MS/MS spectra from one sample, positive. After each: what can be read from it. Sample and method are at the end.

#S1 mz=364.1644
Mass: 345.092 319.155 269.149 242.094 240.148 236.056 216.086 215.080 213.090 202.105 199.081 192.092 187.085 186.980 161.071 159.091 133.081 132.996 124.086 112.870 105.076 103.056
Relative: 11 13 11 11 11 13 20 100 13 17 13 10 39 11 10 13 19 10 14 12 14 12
annotation: - - - - [C15H18N3+ loss of C6H4O3] - - [C12H11N2O2+ loss of C9H11NO] [C14H13O2+ loss of C7H9N3O] - - - [C11H11N2O+ loss of C10H11NO2] - [C9H9N2O+] [C10H11N2+] - - [C6H10N3+] - - -
Call: Ion C21H22N3O3+, likely [M+H]+ of C21H21N3O3; structure open. This scan alone may not settle the call. Confidence 0.70. Retention time: 5.2 min.

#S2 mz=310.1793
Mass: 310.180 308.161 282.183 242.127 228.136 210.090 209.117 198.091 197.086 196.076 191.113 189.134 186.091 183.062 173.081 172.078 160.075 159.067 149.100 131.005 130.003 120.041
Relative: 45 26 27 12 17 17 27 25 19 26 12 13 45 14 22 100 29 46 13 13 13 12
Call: Tentative composition C20H24NO2+. Retention time: 5.8 min.

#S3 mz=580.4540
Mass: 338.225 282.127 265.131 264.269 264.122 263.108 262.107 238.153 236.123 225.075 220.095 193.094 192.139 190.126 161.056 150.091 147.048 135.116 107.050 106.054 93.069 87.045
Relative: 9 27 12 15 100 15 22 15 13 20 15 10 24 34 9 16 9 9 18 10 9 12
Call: Small ions: 87.045 C4H7O2+. No formula scored well. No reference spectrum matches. Retention time: 10.3 min.

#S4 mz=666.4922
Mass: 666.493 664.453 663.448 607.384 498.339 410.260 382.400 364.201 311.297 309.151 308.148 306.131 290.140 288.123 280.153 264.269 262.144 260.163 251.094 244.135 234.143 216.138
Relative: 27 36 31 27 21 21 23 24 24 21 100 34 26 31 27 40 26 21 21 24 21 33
annotation: [precursor] - - - - - - - [C20H39O2+] - - - [C16H20NO4+] - - [C18H34N+] [C15H20NO3+] - - - - -
Call: Probably HexCer 30:1;O2, C36H69NO8, as [M+Na]+. Confidence 0.77. Retention time: 10.3 min.

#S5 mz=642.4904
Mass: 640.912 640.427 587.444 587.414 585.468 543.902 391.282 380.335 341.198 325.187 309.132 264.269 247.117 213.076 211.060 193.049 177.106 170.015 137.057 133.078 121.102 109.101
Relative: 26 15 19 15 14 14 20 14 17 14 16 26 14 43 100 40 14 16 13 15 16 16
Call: Small ions: 121.102 C9H13+, 109.101 C8H13+. No formula scored well. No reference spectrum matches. Retention time: 11.3 min.

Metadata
Study organism: Homo sapiens
MS platform: maXis
Preparation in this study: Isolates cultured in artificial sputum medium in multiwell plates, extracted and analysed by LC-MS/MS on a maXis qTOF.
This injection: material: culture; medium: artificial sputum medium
Study: CF Strains ASM Media
